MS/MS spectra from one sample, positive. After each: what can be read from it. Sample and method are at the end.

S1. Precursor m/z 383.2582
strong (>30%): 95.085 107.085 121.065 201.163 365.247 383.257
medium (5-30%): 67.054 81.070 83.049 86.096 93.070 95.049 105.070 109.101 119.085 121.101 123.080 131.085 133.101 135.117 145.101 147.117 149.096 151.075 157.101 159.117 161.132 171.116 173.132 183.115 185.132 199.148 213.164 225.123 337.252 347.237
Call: Losses from the precursor: H2O to 365.247, 2 H2O to 347.237, CH2O2 to 337.252. Low-mass fragments fit 173.132 C13H17+, 171.116 C13H15+, 161.132 C12H17+, 159.117 C12H15+, 157.101 C12H13+, 149.096 C10H13O+, 147.117 C11H15+, 145.101 C11H13+, 135.117 C10H15+, 133.101 C10H13+, 131.085 C10H11+, 123.080 C8H11O+, 121.101 C9H13+, 121.065 C8H9O+, 119.085 C9H11+, 109.101 C8H13+, 107.085 C8H11+, 105.070 C8H9+, 95.085 C7H11+, 95.049 C6H7O+, 93.070 C7H9+, 86.096 C5H12N+, 83.049 C5H7O+, 81.070 C6H9+, 67.054 C5H7+. Often a marker: 86.096 (leucine or isoleucine immonium); isomers are possible. Elutes at 253 s.

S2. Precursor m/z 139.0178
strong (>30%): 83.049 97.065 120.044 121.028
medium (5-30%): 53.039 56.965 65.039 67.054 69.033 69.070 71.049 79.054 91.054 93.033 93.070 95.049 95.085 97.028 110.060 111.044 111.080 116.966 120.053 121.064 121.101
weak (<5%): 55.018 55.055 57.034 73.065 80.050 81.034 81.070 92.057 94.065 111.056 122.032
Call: Likely calcium adduct ion: CaC4H7N2O+. This scan alone may not settle the call. Elutes at 254 s.

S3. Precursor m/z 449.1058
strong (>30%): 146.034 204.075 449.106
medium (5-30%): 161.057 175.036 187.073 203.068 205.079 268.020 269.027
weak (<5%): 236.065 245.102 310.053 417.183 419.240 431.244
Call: Ion C20H26NaO6S2+, likely [M+Na]+ of C20H26O6S2; structure open. Elutes at 257 s.
Peaks:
- 146.034: C7H7NaO2+•
- 161.057: C8H10NaO2+
- 175.036: C8H8NaO3+
- 187.073: C10H12NaO2+
- 203.068: C10H12NaO3+
- 204.075: C10H13NaO3+•
- 268.020: C10H13NaO3S2+•
- 269.027: C10H14NaO3S2+
- 449.106: C20H26NaO6S2+ precursor

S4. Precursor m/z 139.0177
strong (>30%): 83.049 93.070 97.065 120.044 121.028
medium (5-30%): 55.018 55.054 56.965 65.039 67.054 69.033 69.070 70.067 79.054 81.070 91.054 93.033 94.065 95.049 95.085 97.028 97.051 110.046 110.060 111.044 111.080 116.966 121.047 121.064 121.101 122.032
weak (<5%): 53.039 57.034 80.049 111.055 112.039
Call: Likely calcium adduct ion: CaC4H7N2O+. This scan alone may not settle the call. Elutes at 265 s.

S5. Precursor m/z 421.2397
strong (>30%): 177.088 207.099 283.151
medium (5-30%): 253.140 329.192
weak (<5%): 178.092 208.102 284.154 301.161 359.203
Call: [M+H]+ of C16H32N6O7, probably COCOCN(COC)c1nc(N(COC)COC)nc(N(COC)COC)n1. Likely class: Organonitrogen compounds. Elutes at 271 s.
Peaks:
- 177.088: C7H9N6+
- 207.099: C8H11N6O+
- 329.192: C13H25N6O4+ (C3H8O3 lost)
Structure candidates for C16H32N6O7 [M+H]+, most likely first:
- COCOCN(COC)c1nc(N(COC)COC)nc(N(COC)COC)n1 (0.76)
- none of these (0.24)

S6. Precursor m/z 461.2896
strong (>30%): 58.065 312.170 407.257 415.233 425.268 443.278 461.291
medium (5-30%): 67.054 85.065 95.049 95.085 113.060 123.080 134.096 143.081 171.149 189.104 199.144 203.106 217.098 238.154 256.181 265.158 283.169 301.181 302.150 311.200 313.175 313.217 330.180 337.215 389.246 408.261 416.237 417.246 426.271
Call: Ion C27H41O6+, likely [M+H]+ of C27H40O6; structure open. Elutes at 275 s.

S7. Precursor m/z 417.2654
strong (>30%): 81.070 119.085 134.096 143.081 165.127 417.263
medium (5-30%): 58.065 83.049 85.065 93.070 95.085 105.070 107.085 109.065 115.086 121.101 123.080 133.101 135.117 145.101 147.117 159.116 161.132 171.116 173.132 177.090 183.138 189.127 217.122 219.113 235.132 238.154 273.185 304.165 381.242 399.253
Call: Low-mass fragments fit 173.132 C13H17+, 171.116 C13H15+, 165.127 C11H17O+, 161.132 C12H17+, 159.116 C12H15+, 147.117 C11H15+, 145.101 C11H13+, 143.081 C6H11N2O2+, 135.117 C10H15+, 134.096 C9H12N+, 133.101 C10H13+, 123.080 C8H11O+, 121.101 C9H13+, 119.085 C9H11+, 115.086 C5H11N2O+, 109.065 C7H9O+, 107.085 C8H11+, 105.070 C8H9+, 95.085 C7H11+, 93.070 C7H9+, 85.065 C5H9O+, 83.049 C5H7O+, 81.070 C6H9+, 58.065 C3H8N+. Elutes at 282 s.

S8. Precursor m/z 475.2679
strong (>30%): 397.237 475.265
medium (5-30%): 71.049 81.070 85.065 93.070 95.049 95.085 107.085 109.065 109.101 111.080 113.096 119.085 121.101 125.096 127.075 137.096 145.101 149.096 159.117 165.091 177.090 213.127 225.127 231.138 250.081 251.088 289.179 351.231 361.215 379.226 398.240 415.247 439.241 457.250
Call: Losses from the precursor: C2H4O2 to 415.247. Tentative formulas, best first: C27H39O7+, score 0.81. If C27H39O7+: peaks explained: 415.247 C25H35O5+, 397.237 C25H33O4+, 379.226 C25H31O3+, 361.215 C25H29O2+, 351.231 C24H31O2+, 289.179 C18H25O3+, 231.138 C15H19O2+, 225.127 C16H17O+, 213.127 C15H17O+, 177.090 C11H13O2+, 165.091 C10H13O2+, 159.117 C12H15+, 149.096 C10H13O+, 145.101 C11H13+, 137.096 C9H13O+, 127.075 C7H11O2+, 125.096 C8H13O+, 121.101 C9H13+, 119.085 C9H11+, 113.096 C7H13O+, 111.080 C7H11O+, 109.101 C8H13+, 109.065 C7H9O+, 107.085 C8H11+, 95.085 C7H11+, 95.049 C6H7O+, 93.070 C7H9+, 85.065 C5H9O+, 81.070 C6H9+, 71.049 C4H7O+. Elutes at 283 s.

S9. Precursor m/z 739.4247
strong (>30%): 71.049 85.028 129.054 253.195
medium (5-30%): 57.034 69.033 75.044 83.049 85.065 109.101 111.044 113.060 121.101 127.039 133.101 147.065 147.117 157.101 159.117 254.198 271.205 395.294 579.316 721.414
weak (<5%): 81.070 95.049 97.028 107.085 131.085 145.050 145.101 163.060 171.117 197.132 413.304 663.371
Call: Tentatively CC1OC(OC2C(OC3CCC4(C)C(=CCC5C4CCC4(C)C5CC5OC6(CCC(CO)CO6)C(C)C54)C3)OC(CO)C(O)C2O)C(O)C(O)C1O or a related isomer (C39H62O13, [M+H]+). Likely class: Steroids and steroid derivatives. Elutes at 284 s.
Peaks:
- 57.034: C3H5O+
- 69.033: C4H5O+
- 71.049: C4H7O+
- 75.044: C3H7O2+
- 81.070: C6H9+
- 83.049: C5H7O+
- 85.028: C4H5O2+
- 85.065: C5H9O+
- 109.101: C8H13+
- 111.044: C6H7O2+
- 113.060: C6H9O2+
- 121.101: C9H13+
- 127.039: C6H7O3+
- 129.054: C6H9O3+
- 133.101: C10H13+
- 145.050: C6H9O4+
- 145.101: C11H13+
- 147.065: C6H11O4+
- 147.117: C11H15+
- 157.101: C12H13+
- 159.117: C12H15+
- 163.060: C6H11O5+
- 171.117: C13H15+
- 253.195: C19H25+
- 271.205: C19H27O+
- 395.294: C27H39O2+
- 413.304: C27H41O3+
- 579.316: C31H47O10+
- 721.414: C39H61O12+ (H2O lost)

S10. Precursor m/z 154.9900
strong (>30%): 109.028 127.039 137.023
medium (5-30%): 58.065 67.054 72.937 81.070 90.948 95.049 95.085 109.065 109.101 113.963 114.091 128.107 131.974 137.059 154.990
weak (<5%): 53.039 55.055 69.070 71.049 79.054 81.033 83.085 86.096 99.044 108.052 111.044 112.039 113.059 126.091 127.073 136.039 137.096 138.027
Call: Likely iron adduct ion: FeC4H7N2O+. This scan alone may not settle the call. Elutes at 286 s.

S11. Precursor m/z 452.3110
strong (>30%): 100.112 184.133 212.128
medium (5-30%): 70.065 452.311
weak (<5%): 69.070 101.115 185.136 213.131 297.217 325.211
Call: Ion C24H42N3O5+, likely [M+H]+ of C24H41N3O5; structure open. Likely class: Peptidomimetics. Elutes at 287 s.
Peaks:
- 70.065: C4H8N+
- 100.112: C6H14N+
- 184.133: C10H18NO2+
- 212.128: C11H18NO3+
- 452.311: C24H42N3O5+ precursor

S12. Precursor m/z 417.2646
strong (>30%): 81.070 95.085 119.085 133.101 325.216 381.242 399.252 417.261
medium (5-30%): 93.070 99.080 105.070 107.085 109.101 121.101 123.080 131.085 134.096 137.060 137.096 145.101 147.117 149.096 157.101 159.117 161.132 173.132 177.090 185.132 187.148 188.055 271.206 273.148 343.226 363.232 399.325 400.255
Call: Tentative composition C25H37O5+. This scan alone may not settle the call. Elutes at 294 s.
Peaks:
- 81.070: C6H9+
- 93.070: C7H9+
- 95.085: C7H11+
- 99.080: C6H11O+
- 105.070: C8H9+
- 107.085: C8H11+
- 109.101: C8H13+
- 119.085: C9H11+
- 121.101: C9H13+
- 123.080: C8H11O+
- 131.085: C10H11+
- 133.101: C10H13+
- 137.060: C8H9O2+
- 137.096: C9H13O+
- 145.101: C11H13+
- 147.117: C11H15+
- 149.096: C10H13O+
- 157.101: C12H13+
- 159.117: C12H15+
- 161.132: C12H17+
- 173.132: C13H17+
- 177.090: C11H13O2+
- 185.132: C14H17+
- 187.148: C14H19+
- 271.206: C19H27O+
- 273.148: C17H21O3+
- 325.216: C22H29O2+ (C3H8O3 lost)
- 343.226: C22H31O3+ (C3H6O2 lost)
- 363.232: C25H31O2+ (3 H2O lost)
- 381.242: C25H33O3+ (2 H2O lost)
- 399.252: C25H35O4+ (H2O lost)
- 417.261: C25H37O5+ precursor

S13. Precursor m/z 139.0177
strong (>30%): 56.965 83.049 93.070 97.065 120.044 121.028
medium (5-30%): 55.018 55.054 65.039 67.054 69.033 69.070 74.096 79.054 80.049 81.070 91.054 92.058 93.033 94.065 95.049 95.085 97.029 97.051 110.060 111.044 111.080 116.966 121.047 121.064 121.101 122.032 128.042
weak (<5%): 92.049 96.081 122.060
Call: Likely calcium adduct ion: CaC4H7N2O+. This scan alone may not settle the call. Elutes at 295 s.

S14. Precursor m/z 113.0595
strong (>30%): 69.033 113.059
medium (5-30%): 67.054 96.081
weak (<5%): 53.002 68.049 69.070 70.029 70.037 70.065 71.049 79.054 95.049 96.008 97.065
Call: Tentatively (Hydroxyethyl)methacrylate, C=C(C)C(=O)OCCO (C6H10O3, [M+H-H2O]+). Elutes at 296 s.
Peaks:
- 67.054: C5H7+ (CH2O2 lost)
- 69.033: C4H5O+ (C2H4O lost)
- 69.070: C5H9+ (CO2 lost)
- 71.049: C4H7O+ (C2H2O lost)
- 95.049: C6H7O+ (H2O lost)
- 113.059: C6H9O2+ precursor
Structure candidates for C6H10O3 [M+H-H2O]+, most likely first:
- (Hydroxyethyl)methacrylate, C=C(C)C(=O)OCCO (0.67)
- none of these (0.33)

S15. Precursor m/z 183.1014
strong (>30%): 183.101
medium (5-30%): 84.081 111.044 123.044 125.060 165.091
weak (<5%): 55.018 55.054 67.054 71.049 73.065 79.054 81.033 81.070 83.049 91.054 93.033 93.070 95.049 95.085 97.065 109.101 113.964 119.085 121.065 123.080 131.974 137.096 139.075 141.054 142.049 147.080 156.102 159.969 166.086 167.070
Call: Losses from the precursor: H2O to 165.091, C3H6 to 141.054, C2H4O2 to 123.080, CH2O2 + H2O to 119.085. Low-mass fragments fit 141.054 C7H9O3+, 139.075 C8H11O2+, 137.096 C9H13O+, 125.060 C7H9O2+, 123.080 C8H11O+, 123.044 C7H7O2+, 121.065 C8H9O+, 119.085 C9H11+, 111.044 C6H7O2+, 109.101 C8H13+, 97.065 C6H9O+, 95.085 C7H11+, 95.049 C6H7O+, 93.070 C7H9+, 93.033 C6H5O+, 91.054 C7H7+, 83.049 C5H7O+, 81.070 C6H9+, 81.033 C5H5O+, 79.054 C6H7+, 73.065 C4H9O+, 71.049 C4H7O+, 67.054 C5H7+, 55.054 C4H7+, 55.018 C3H3O+. Elutes at 299 s.

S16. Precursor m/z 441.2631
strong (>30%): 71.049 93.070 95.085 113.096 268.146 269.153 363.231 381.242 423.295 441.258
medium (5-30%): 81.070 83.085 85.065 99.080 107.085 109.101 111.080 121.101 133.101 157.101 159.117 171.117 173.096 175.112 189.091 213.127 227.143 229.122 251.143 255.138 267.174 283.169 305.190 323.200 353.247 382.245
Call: Tentative composition C27H37O5+. Elutes at 301 s.
Peaks:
- 71.049: C4H7O+
- 81.070: C6H9+
- 83.085: C6H11+
- 85.065: C5H9O+
- 93.070: C7H9+
- 95.085: C7H11+
- 99.080: C6H11O+
- 107.085: C8H11+
- 109.101: C8H13+
- 111.080: C7H11O+
- 113.096: C7H13O+
- 121.101: C9H13+
- 133.101: C10H13+
- 157.101: C12H13+
- 159.117: C12H15+
- 171.117: C13H15+
- 173.096: C12H13O+
- 175.112: C12H15O+
- 189.091: C12H13O2+
- 213.127: C15H17O+
- 227.143: C16H19O+
- 229.122: C15H17O2+
- 251.143: C18H19O+
- 255.138: C17H19O2+
- 267.174: C19H23O+
- 268.146: C18H20O2+•
- 269.153: C18H21O2+
- 283.169: C19H23O2+
- 305.190: C22H25O+
- 323.200: C22H27O2+
- 353.247: C24H33O2+ (C3H4O3 lost)
- 363.231: C25H31O2+ (C2H6O3 lost)
- 381.242: C25H33O3+ (C2H4O2 lost)
- 441.258: C27H37O5+ precursor

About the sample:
Organism or sample type: Alternaria
Instrument: Q Exactive
Time: 3 weeks
Extract: ethyl acetate
Method: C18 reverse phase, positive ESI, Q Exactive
Material: fungal culture extract
Project: Chemical and Genetic Fungal Diversity
